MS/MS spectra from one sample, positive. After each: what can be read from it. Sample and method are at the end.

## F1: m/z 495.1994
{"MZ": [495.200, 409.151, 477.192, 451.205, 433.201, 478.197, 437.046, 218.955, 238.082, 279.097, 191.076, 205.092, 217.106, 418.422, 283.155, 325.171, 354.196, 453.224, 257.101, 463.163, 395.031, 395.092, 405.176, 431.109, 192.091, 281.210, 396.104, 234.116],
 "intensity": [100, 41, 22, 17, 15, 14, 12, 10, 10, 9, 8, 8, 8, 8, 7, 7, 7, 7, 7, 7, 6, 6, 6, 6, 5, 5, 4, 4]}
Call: Best ion formula, uncertain: C26H32NaO8+. A better scan would help confirm this. Retention time: 3.8 min.

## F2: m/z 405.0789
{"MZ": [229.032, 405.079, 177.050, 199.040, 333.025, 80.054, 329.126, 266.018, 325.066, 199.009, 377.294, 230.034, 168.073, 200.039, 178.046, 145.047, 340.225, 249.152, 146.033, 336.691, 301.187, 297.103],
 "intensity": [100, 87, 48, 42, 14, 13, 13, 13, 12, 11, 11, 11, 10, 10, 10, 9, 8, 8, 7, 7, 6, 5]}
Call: Best ion formula, uncertain: C17H18NaO10+. Confidence 0.81. Retention time: 3.0 min.
Peak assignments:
- 405.079 C17H18NaO10+ (precursor)
- 325.066 C16H14NaO6+
- 229.032 C7H10NaO7+
- 199.040 C12H7O3+
- 199.009 C4H7O9+
- 177.050 C8H10NaO3+
- 145.047 C4H10NaO4+

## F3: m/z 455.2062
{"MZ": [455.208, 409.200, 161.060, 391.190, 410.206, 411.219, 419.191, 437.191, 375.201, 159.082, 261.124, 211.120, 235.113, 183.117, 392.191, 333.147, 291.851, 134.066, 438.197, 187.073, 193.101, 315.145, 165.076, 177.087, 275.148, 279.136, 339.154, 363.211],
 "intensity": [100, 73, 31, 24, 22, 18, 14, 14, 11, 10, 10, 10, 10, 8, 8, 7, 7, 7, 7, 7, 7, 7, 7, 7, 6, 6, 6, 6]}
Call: Best ion formula, uncertain: C26H31O7+. Confidence 0.88. Retention time: 3.7 min.
Peak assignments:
- 455.208 C26H31O7+ (precursor)
- 437.191 C26H29O6+
- 409.200 C25H29O5+
- 391.190 C25H27O4+
- 333.147 C22H21O3+
- 315.145 C15H23O7+
- 279.136 C19H19O2+
- 275.148 C13H23O6+
- 193.101 C15H13+
- 183.117 C14H15+
- 165.076 C6H13O5+
- 161.060 C10H9O2+

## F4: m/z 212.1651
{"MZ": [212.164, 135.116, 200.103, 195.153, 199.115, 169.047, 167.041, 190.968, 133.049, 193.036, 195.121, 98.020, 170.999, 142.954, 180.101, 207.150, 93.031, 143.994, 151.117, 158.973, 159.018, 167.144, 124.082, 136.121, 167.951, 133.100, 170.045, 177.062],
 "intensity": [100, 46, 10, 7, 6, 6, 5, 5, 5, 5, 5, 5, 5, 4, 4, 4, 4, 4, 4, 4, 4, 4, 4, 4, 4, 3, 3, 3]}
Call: Best ion formula, uncertain: C12H22NO2+. Retention time: 3.9 min.

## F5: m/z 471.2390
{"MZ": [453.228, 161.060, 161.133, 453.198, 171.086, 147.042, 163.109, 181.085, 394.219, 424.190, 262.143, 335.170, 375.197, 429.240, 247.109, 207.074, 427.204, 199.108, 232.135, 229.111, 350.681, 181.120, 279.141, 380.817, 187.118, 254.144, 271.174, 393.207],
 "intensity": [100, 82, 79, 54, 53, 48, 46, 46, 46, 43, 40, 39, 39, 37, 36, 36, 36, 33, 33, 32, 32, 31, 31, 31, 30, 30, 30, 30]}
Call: Best ion formula, uncertain: C27H35O7+. A better scan would help confirm this. Retention time: 3.5 min.

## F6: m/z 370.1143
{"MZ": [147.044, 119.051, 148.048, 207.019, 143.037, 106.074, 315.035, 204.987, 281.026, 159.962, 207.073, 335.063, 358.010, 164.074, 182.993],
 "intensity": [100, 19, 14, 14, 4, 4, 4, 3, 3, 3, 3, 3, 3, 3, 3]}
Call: Best ion formula, uncertain: C16H20NO9+. This ion alone may not settle the call. Confidence 0.64. Retention time: 3.0 min.
Peak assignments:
- 147.044 C9H7O2+

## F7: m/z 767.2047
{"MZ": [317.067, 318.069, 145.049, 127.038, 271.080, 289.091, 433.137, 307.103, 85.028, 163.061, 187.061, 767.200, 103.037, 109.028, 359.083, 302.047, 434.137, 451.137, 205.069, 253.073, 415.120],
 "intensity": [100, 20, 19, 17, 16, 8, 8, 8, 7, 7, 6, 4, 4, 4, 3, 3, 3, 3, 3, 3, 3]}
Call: Likely formula C34H38O20 ([M+H]+, ion C34H39O20+). Confidence 0.87. Retention time: 3.3 min.
Structure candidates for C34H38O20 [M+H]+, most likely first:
- COc1cc(-c2oc3cc(O)cc(O)c3c(=O)c2OC2OC(COC(=O)CC(C)(O)CC(=O)O)C(O)C(O)C2OC2OC(C)C(=O)C(O)C2O)ccc1O (in silico), p=0.11
- not listed, p=0.89
Peak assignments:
- 767.200 C34H39O20+ (precursor)
- 317.067 C16H13O7+
- 307.103 C12H19O9+
- 289.091 C12H17O8+
- 271.080 C12H15O7+
- 187.061 C8H11O5+
- 163.061 C6H11O5+
- 145.049 C6H9O4+
- 127.038 C6H7O3+
- 103.037 C4H7O3+
- 85.028 C4H5O2+

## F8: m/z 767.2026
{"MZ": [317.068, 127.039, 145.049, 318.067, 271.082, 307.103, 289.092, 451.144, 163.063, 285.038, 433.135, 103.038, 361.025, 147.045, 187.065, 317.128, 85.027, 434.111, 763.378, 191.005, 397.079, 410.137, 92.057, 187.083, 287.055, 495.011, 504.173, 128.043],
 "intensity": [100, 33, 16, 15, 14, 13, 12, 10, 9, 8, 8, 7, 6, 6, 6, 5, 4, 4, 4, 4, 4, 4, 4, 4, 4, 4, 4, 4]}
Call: Likely formula C34H38O20 ([M+H]+, ion C34H39O20+). Confidence 0.83. Retention time: 3.2 min.
Structure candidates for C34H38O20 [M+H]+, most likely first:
- COc1cc(-c2oc3cc(O)cc(O)c3c(=O)c2OC2OC(COC(=O)CC(C)(O)CC(=O)O)C(O)C(O)C2OC2OC(C)C(=O)C(O)C2O)ccc1O (in silico), p=0.11
- not listed, p=0.89
Peak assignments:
- 451.144 C18H27O13+
- 433.135 C18H25O12+
- 397.079 C10H21O16+
- 317.068 C9H17O12+
- 307.103 C12H19O9+
- 289.092 C12H17O8+
- 285.038 C15H9O6+
- 271.082 C12H15O7+
- 147.045 C9H7O2+
- 145.049 C6H9O4+
- 127.039 C6H7O3+
- 103.038 C4H7O3+
- 85.027 C4H5O2+

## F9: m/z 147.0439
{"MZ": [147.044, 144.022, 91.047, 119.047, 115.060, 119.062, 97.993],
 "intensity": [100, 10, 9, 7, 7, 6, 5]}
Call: Best ion formula, uncertain: C9H7O2+. Retention time: 3.4 min.

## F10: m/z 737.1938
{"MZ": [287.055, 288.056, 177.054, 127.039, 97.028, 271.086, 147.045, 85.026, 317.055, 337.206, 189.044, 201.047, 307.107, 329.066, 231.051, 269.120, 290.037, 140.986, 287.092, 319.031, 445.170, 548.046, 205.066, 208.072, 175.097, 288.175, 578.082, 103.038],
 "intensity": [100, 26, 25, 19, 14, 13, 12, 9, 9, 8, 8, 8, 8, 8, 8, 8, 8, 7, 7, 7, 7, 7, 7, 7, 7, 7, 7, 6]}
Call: Best ion formula, uncertain: C33H37O19+. Confidence 0.59. Retention time: 3.2 min.
Peak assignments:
- 445.170 C20H29O11+
- 329.066 C17H13O7+
- 319.031 C11H11O11+
- 287.092 C16H15O5+
- 287.055 C15H11O6+
- 269.120 C10H21O8+
- 205.066 C15H9O+
- 177.054 C10H9O3+
- 175.097 C8H15O4+
- 147.045 C9H7O2+
- 127.039 C6H7O3+
- 103.038 C4H7O3+
- 97.028 C5H5O2+

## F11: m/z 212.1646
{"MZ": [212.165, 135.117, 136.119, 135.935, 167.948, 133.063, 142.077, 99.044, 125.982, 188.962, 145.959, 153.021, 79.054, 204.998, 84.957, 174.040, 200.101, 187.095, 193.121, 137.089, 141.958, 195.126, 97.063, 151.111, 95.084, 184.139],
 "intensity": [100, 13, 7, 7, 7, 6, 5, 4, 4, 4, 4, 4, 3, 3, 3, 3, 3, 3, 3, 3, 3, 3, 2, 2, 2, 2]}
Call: Best ion formula, uncertain: C12H22NO2+. Retention time: 3.9 min.

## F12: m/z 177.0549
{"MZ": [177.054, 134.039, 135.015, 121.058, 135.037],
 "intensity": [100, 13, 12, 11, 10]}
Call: Best ion formula, uncertain: C10H9O3+. A better scan would help confirm this. Retention time: 3.7 min.

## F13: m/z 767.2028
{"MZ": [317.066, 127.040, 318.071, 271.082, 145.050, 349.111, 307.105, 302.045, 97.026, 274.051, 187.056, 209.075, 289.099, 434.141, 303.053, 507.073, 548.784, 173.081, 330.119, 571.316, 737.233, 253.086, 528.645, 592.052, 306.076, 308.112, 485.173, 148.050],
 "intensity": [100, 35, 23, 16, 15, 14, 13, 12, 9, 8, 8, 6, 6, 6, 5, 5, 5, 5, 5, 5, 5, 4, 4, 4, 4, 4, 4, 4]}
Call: Likely formula C34H38O20 ([M+H]+, ion C34H39O20+). Confidence 0.76. Retention time: 3.2 min.
Peak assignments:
- 507.073 C22H19O14+
- 349.111 C14H21O10+
- 317.066 C16H13O7+
- 303.053 C8H15O12+
- 289.099 C23H13+
- 271.082 C12H15O7+
- 253.086 C16H13O3+
- 173.081 C8H13O4+
- 145.050 C6H9O4+
- 127.040 C6H7O3+

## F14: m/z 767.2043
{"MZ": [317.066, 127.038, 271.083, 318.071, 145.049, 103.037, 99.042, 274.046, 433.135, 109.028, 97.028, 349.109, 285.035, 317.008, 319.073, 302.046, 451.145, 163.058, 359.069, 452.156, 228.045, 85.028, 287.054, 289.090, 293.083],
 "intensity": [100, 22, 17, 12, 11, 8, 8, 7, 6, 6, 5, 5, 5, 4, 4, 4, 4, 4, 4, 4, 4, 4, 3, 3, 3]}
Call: Likely formula C34H38O20 ([M+H]+, ion C34H39O20+). Confidence 0.84. Retention time: 3.3 min.
Structure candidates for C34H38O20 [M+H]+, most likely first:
- COc1cc(-c2oc3cc(O)cc(O)c3c(=O)c2OC2OC(COC(=O)CC(C)(O)CC(=O)O)C(O)C(O)C2OC2OC(C)C(=O)C(O)C2O)ccc1O (in silico), p=0.11
- not listed, p=0.89
Peak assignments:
- 451.145 C18H27O13+
- 433.135 C18H25O12+
- 317.066 C16H13O7+
- 271.083 C12H15O7+
- 145.049 C6H9O4+
- 127.038 C6H7O3+
- 109.028 C6H5O2+
- 97.028 C5H5O2+

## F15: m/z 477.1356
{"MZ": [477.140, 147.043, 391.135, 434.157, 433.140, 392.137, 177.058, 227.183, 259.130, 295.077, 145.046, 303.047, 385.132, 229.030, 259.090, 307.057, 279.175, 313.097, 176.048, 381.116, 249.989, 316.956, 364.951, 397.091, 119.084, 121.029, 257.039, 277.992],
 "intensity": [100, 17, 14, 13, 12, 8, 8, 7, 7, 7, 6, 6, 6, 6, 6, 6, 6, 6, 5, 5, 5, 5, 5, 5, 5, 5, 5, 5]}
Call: The ion is C21H26NaO11+. This ion alone may not settle the call. Retention time: 3.0 min.

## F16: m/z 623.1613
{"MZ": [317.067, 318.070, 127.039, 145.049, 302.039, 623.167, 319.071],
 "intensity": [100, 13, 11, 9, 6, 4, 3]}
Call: Tentatively COc1cc(-c2oc3cc(O)cc(O)c3c(=O)c2OC2OC(COC(=O)CC(C)(O)CC(=O)O)C(O)C(O)C2O)ccc1O or a related isomer (C28H30O16, [M+H]+). Confidence 0.56. Retention time: 3.0 min.
Structure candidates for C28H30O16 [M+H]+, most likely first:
- COc1cc(-c2oc3cc(O)cc(O)c3c(=O)c2OC2OC(COC(=O)CC(C)(O)CC(=O)O)C(O)C(O)C2O)ccc1O, p=0.56
- not listed, p=0.44
Peak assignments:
- 317.067 C16H13O7+
- 145.049 C6H9O4+
- 127.039 C6H7O3+

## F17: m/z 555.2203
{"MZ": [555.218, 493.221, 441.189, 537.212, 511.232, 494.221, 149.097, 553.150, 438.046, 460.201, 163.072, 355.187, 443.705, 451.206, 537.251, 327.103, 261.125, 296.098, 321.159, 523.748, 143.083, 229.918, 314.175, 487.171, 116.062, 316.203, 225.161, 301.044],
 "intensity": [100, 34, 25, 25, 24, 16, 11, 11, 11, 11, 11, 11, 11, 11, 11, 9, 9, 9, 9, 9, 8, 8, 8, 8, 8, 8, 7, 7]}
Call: Best ion formula, uncertain: C28H36NaO10+. Confidence 0.79. Retention time: 3.5 min.
Peak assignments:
- 555.218 C28H36NaO10+ (precursor)
- 537.212 C28H34NaO9+
- 511.232 C27H36NaO8+
- 493.221 C27H34NaO7+
- 451.206 C25H32NaO6+
- 327.103 C13H20NaO8+
- 163.072 C8H12NaO2+
- 149.097 C10H13O+

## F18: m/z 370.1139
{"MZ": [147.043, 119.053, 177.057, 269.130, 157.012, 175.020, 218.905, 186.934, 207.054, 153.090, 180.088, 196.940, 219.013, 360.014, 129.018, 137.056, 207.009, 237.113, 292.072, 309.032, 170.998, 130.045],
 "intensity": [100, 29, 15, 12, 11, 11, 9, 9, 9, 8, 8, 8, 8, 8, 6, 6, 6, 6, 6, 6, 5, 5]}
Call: Likely formula C16H16O9 ([M+NH4]+, ion C16H20NO9+). A better scan would help confirm this. Confidence 0.73. Retention time: 3.0 min.
Structure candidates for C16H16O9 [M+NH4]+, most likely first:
- COC(=O)CC(C(=O)O)C(OC(=O)C=Cc1ccc(O)cc1)C(=O)O, p=0.10
- COC(=O)C(CC(=O)O)C(OC(=O)C=Cc1ccc(O)cc1)C(=O)O (in silico), p=0.03
- not listed, p=0.87
Peak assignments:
- 237.113 C13H17O4+
- 219.013 C7H7O8+
- 157.012 C6H5O5+
- 153.090 C9H13O2+
- 147.043 C9H7O2+
- 129.018 C5H5O4+

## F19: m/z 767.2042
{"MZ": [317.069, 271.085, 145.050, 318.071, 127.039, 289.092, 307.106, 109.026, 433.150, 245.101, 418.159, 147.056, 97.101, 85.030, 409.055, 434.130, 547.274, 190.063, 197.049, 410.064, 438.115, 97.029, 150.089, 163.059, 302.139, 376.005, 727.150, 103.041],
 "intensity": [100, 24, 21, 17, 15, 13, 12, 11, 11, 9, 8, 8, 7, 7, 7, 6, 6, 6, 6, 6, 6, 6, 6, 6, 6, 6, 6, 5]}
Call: Best ion formula, uncertain: C34H39O20+. Confidence 0.60. Retention time: 3.2 min.
Peak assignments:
- 409.055 C21H13O9+
- 317.069 C9H17O12+
- 289.092 C12H17O8+
- 245.101 C11H17O6+
- 163.059 C6H11O5+
- 145.050 C6H9O4+
- 127.039 C6H7O3+
- 97.101 C7H13+
- 97.029 C5H5O2+

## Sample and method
Species: Citrus medica
Acquired on: maXis 4G
This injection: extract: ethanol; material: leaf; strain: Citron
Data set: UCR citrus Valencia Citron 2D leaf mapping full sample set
